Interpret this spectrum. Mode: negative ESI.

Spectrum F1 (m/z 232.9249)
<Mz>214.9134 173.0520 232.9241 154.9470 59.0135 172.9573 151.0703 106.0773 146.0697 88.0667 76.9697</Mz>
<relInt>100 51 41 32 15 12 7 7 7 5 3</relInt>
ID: Reads as inorganic or metal-containing ion. This scan alone may not settle the call. Confidence 0.78. tR 6.4 min. CE 35.

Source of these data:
Source: Homo sapiens
Mass spectrometer: Thermo Orbitrap Fusion Lumos Tribrid
Study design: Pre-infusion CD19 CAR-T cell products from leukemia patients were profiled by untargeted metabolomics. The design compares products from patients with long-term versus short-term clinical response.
Method: HILIC negative mode
Material: pre-infusion CD19 CAR-T cells
Clinical group: leukemia
Run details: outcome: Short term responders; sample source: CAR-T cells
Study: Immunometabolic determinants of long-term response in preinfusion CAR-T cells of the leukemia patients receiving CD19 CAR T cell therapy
